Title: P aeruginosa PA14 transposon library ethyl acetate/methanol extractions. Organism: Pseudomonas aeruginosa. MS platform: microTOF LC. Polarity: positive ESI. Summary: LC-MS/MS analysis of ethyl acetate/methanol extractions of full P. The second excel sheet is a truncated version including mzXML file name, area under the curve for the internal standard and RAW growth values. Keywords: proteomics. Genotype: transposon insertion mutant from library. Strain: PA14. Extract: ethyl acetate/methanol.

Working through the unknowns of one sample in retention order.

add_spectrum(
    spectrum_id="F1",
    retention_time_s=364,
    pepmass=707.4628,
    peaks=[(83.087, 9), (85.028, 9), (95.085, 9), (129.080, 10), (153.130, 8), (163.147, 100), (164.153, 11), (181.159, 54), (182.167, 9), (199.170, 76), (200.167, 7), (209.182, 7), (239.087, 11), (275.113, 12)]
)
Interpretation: Tentative composition C36H67O13+. This scan alone may not settle the call.
Chance of each structure for C36H66O13 [M+H]+: CCCCCCCCCC(CC(=O)O)OC(=O)CC(CCCCCCCCC)OC1OC(C)C(O)C(O)C1OC1OC(C)C(O)C(O)C1O: 0.12; something else: 0.88
Annotated peaks: 275.113 C12H19O7+; 239.087 C19H11+; 199.170 C12H23O2+; 181.159 C12H21O+; 163.147 C12H19+; 95.085 C7H11+; 85.028 C4H5O2+; 83.087 C6H11+

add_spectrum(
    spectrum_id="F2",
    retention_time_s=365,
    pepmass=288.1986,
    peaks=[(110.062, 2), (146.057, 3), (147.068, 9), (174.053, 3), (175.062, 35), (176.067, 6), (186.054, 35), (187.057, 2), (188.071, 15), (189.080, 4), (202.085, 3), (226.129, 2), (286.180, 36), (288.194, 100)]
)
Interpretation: Likely calcium adduct ion: CaC17H30N+.

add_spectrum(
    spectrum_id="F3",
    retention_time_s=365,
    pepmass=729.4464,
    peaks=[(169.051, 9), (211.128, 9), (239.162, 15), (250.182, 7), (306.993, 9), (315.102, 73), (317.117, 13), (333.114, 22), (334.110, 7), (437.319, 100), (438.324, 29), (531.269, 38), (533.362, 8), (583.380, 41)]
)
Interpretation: Tentative composition C36H66NaO13+. This scan alone may not settle the call.
Chance of each structure for C36H66O13 [M+Na]+: CCCCCCCCCC(CC(=O)O)OC(=O)CC(CCCCCCCCC)OC1OC(C)C(O)C(O)C1OC1OC(C)C(O)C(O)C1O: 0.26; something else: 0.74
Annotated peaks: 583.380 C30H56NaO9+; 437.319 C24H46NaO5+; 169.051 C8H9O4+

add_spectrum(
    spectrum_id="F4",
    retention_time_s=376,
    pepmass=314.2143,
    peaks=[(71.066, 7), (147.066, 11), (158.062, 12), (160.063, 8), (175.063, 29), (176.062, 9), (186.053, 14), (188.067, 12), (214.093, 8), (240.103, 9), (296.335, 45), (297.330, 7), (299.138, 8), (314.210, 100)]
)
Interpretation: Tentative composition C20H28NO2+. This scan alone may not settle the call.

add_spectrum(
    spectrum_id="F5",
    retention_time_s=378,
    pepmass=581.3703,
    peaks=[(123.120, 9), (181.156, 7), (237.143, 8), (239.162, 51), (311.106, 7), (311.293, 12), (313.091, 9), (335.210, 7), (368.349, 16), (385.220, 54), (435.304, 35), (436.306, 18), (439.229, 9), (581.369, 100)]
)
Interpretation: Likely formula C30H54O9 ([M+Na]+, ion C30H54NaO9+). This scan alone may not settle the call.
Chance of each structure for C30H54O9 [M+Na]+: CCCCCCCC=CC(CC(=O)O)OC(=O)CC(CCCCCCCCC)OC1OC(C)C(O)C(O)C1O (in silico): 0.11; CCCCCCC=CCCCC(CC(=O)OC(CCCCCCC)CC(=O)O)OC1OC(C)C(O)C(O)C1O: 0.04; something else: 0.85
Annotated peaks: 581.369 C30H54NaO9+ (precursor); 439.229 C21H36NaO8+; 435.304 C24H44NaO5+; 311.293 C20H39O2+; 181.156 C10H22NaO+

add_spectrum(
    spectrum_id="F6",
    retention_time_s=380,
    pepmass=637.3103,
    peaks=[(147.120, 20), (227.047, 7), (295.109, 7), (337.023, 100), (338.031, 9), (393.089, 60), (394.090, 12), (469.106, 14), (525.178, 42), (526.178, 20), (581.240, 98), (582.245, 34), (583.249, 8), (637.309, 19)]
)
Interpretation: Tentative composition C33H51O8P2+.
Chance of each structure for C33H50O8P2 [M+H]+: CC(C)(C)c1ccc(OP2(=O)OCC3(CO2)COP(=O)(Oc2ccc(C(C)(C)C)cc2C(C)(C)C)OC3)c(C(C)(C)C)c1: 0.47; something else: 0.53
Annotated peaks: 637.309 C33H51O8P2+ (precursor); 581.240 C29H43O8P2+; 525.178 C25H35O8P2+; 393.089 C15H23O8P2+

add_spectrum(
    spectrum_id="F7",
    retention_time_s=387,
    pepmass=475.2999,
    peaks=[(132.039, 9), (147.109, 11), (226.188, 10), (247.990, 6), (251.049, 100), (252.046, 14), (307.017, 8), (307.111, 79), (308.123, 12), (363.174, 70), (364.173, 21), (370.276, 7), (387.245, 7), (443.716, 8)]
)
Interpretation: Likely formula C28H43O4P ([M+H]+, ion C28H44O4P+).

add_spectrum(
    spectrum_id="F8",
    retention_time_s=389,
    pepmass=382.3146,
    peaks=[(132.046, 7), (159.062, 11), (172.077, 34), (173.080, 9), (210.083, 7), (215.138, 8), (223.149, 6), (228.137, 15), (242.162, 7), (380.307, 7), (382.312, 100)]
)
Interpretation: Likely formula C26H39NO ([M+H]+, ion C26H40NO+). Likely class: Quinolines and derivatives. This scan alone may not settle the call.
Chance of each structure for C26H39NO [M+H]+: CCCCCCC=CCCCCCCCCCc1cc(=O)c2ccccc2[nH]1 (in silico): 0.10; something else: 0.90
Annotated peaks: 228.137 C15H18NO+; 223.149 C17H19+; 172.077 C11H10NO+; 132.046 C8H6NO+

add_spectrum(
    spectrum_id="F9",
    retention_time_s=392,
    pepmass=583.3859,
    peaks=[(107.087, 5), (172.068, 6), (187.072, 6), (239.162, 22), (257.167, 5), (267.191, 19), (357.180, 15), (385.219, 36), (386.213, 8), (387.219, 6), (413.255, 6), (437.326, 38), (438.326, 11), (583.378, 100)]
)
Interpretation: Likely formula C30H56O9 ([M+Na]+, ion C30H56NaO9+). Likely class: Fatty Acyls. This scan alone may not settle the call.
Chance of each structure for C30H56O9 [M+Na]+: CCCCCCCCCC(CC(=O)O)OC(=O)CC(CCCCCCCCC)OC1OC(C)C(O)C(O)C1O: 0.40; something else: 0.60
Annotated peaks: 583.378 C30H56NaO9+ (precursor); 267.191 C14H28NaO3+; 107.087 C8H11+

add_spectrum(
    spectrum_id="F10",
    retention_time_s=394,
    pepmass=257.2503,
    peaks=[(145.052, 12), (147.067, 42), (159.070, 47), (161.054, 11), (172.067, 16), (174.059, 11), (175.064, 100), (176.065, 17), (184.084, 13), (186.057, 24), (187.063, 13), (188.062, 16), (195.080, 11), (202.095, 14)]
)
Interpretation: Tentative composition C16H33O2+. This scan alone may not settle the call. Some main peaks are unassigned, so the spectrum may be mixed.

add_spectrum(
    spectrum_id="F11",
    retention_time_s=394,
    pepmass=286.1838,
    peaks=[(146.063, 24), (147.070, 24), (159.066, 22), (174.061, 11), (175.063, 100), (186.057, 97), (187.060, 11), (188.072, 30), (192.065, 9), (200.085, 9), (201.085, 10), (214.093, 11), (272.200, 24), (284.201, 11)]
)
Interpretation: Likely formula C18H23NO2 ([M+H]+, ion C18H24NO2+). Likely class: Quinolines and derivatives. This scan alone may not settle the call.
Chance of each structure for C18H23NO2 [M+H]+: 1-hydroxy-2-(non-1-en-1-yl)quinolin-4-one, CCCCCCCC=Cc1cc(=O)c2ccccc2n1O: 0.30; CCCCCCCC=Cc1[nH]c2ccccc2c(=O)c1O (in silico): 0.06; something else: 0.64
Annotated peaks: 188.072 C11H10NO2+; 186.057 C11H8NO2+

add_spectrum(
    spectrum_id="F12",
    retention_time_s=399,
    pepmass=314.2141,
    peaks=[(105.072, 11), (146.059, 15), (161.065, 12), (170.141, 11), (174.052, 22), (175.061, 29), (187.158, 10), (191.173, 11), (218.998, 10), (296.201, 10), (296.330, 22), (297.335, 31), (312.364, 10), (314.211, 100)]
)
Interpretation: Ion formula C20H28NO2+; adduct and structure open. This scan alone may not settle the call.

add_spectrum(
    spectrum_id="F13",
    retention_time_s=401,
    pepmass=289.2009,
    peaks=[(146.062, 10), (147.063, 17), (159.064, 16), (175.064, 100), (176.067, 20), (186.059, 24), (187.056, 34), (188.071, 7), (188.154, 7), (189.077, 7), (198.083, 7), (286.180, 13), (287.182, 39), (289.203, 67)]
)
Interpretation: Tentative composition C18H26NO2+. The selected precursor is its M+1 isotope peak.

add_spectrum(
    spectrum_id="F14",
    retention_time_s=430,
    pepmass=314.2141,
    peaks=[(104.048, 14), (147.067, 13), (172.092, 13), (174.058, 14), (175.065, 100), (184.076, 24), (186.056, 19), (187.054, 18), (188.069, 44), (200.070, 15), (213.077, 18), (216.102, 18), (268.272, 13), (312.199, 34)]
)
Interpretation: Tentative composition C20H28NO2+. Likely class: Quinolines and derivatives.
Chance of each structure for C20H27NO2 [M+H]+: 1-hydroxy-2-[(Z)-undec-4-enyl]quinolin-4-one, CCCCCCC=CCCCc1cc(=O)c2ccccc2n1O: 0.21; something else: 0.79
Annotated peaks: 216.102 C13H14NO2+; 200.070 C12H10NO2+; 188.069 C11H10NO2+; 186.056 C11H8NO2+; 184.076 C12H10NO+; 104.048 C7H6N+

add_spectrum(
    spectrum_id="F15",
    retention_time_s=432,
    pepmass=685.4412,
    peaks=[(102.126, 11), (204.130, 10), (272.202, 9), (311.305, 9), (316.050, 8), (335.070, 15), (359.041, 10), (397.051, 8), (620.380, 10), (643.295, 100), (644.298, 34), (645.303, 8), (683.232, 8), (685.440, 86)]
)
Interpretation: Ion formula C42H63NaO4P+; adduct and structure open. This ion alone may not settle the call. Some main peaks are unassigned, so the spectrum may be mixed.

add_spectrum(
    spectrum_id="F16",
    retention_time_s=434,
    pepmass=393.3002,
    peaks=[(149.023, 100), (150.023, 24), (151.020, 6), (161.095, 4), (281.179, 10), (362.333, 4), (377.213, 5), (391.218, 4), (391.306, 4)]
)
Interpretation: Tentative composition C22H42NaO4+. This scan alone may not settle the call.

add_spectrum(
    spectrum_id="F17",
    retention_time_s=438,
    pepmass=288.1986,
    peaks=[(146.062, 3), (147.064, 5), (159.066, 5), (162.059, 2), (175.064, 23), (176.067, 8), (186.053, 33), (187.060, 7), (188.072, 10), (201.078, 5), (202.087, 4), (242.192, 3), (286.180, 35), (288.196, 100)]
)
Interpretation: Likely calcium adduct ion: CaC17H30N+.

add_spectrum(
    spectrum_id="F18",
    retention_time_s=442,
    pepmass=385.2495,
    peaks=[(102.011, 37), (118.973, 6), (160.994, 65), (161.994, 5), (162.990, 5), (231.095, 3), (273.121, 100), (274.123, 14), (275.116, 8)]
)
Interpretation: Likely formula C19H36N4S2 ([M+H]+, ion C19H37N4S2+).
Chance of each structure for C19H36N4S2 [M+H]+: 6-(dioctylamino)-1H-1,3,5-triazine-2,4-dithione, CCCCCCCCN(CCCCCCCC)c1nc(=S)[nH]c(=S)[nH]1: 0.10; 6-[bis(2-ethylhexyl)amino]-1H-1,3,5-triazine-2,4-dithione, CCCCC(CC)CN(CC(CC)CCCC)c1nc(=S)[nH]c(=S)[nH]1: 0.06; something else: 0.84
Annotated peaks: 273.121 C11H21N4S2+; 118.973 C2H3N2S2+

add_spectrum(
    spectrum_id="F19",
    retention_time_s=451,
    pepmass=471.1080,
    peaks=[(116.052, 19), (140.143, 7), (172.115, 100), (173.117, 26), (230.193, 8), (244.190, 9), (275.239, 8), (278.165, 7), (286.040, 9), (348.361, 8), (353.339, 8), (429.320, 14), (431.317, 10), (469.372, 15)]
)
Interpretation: Ion formula C26H16N4NaO4+; adduct and structure open. This ion alone may not settle the call. Some main peaks are unassigned, so the spectrum may be mixed.

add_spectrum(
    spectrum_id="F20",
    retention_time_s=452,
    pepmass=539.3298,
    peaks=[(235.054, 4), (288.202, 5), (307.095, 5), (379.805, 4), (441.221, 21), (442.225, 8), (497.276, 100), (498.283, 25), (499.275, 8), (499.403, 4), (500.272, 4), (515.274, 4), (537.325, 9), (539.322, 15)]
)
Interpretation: Likely formula C31H49O4P ([M+Na]+, ion C31H49NaO4P+). Likely class: Organic phosphoric acids and derivatives. This ion alone may not settle the call.
Annotated peaks: 539.322 C31H49NaO4P+ (precursor); 497.276 C28H43NaO4P+; 441.221 C24H35NaO4P+

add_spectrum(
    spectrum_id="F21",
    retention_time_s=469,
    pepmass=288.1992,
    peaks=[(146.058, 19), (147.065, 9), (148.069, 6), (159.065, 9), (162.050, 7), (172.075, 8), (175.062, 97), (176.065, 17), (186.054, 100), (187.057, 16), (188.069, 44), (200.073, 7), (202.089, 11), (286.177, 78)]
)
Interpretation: Ion formula C18H26NO2+; adduct and structure open.

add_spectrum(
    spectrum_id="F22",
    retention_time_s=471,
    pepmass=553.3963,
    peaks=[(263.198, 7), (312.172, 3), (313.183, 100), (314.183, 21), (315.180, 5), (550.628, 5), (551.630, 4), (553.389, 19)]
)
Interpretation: Likely formula C30H58O5S ([M+Na]+, ion C30H58NaO5S+).
Chance of each structure for C30H58O5S [M+Na]+: Didodecyl 3,3'-sulphinylbispropionate, CCCCCCCCCCCCOC(=O)CC[S+]([O-])CCC(=O)OCCCCCCCCCCCC: 0.37; something else: 0.63

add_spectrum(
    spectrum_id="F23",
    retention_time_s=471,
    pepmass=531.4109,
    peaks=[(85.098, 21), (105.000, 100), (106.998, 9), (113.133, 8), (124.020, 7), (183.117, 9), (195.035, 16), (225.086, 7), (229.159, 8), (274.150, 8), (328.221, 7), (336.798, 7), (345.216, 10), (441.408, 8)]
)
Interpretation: Likely formula C30H58O5S ([M+H]+, ion C30H59O5S+).
Chance of each structure for C30H58O5S [M+H]+: Didodecyl 3,3'-sulphinylbispropionate, CCCCCCCCCCCCOC(=O)CC[S+]([O-])CCC(=O)OCCCCCCCCCCCC: 0.39; CCCCCCCCCCCCOC(=O)CCSCC(O)C(=O)OCCCCCCCCCCCC: 0.05; something else: 0.56
Annotated peaks: 441.408 C28H57OS+; 229.159 C16H21O+; 183.117 C14H15+; 113.133 C8H17+; 106.998 C2H3O5+; 105.000 C3H5O2S+

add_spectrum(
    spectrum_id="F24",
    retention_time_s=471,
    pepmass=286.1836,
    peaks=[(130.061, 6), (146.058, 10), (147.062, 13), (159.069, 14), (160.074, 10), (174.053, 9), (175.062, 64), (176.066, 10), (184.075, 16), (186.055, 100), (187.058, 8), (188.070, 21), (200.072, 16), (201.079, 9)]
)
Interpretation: Tentative composition C18H24NO2+.
Chance of each structure for C18H23NO2 [M+H]+: 1-hydroxy-2-(non-1-en-1-yl)quinolin-4-one, CCCCCCCC=Cc1cc(=O)c2ccccc2n1O: 0.39; something else: 0.61
Annotated peaks: 200.072 C12H10NO2+; 188.070 C11H10NO2+; 186.055 C11H8NO2+; 184.075 C12H10NO+; 160.074 C10H10NO+; 146.058 C9H8NO+

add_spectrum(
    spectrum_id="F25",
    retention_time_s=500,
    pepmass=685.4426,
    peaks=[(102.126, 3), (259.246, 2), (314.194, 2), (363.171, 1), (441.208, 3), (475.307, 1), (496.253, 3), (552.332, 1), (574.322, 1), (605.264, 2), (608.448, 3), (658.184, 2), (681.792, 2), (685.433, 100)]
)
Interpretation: Tentative composition C42H63NaO4P+. This ion alone may not settle the call.

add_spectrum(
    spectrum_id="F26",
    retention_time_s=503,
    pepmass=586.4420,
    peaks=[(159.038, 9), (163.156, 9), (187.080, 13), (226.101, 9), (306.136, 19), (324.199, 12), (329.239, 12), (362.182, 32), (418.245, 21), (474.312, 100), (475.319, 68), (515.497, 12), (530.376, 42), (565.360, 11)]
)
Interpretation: Likely formula C36H60NO3P ([M+H]+, ion C36H61NO3P+). Likely class: Benzene and substituted derivatives. This scan alone may not settle the call.
Annotated peaks: 530.376 C32H53NO3P+; 474.312 C28H45NO3P+

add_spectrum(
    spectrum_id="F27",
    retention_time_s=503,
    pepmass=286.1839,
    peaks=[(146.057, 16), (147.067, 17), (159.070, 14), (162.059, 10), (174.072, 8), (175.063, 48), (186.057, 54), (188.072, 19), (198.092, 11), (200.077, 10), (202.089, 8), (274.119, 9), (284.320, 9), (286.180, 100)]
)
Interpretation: Likely formula C18H23NO2 ([M+H]+, ion C18H24NO2+). Likely class: Quinolines and derivatives. This scan alone may not settle the call.
Chance of each structure for C18H23NO2 [M+H]+: 1-hydroxy-2-(non-1-en-1-yl)quinolin-4-one, CCCCCCCC=Cc1cc(=O)c2ccccc2n1O: 0.30; CCCCCCCC=Cc1[nH]c2ccccc2c(=O)c1O (in silico): 0.06; something else: 0.64
Annotated peaks: 286.180 C18H24NO2+ (precursor); 198.092 C13H12NO+; 188.072 C11H10NO2+; 186.057 C11H8NO2+

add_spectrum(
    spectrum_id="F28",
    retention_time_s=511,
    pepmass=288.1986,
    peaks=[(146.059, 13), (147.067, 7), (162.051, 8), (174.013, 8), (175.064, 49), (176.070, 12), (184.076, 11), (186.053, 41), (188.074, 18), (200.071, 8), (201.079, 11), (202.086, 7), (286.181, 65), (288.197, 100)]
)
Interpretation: Likely calcium adduct ion: CaC17H30N+.
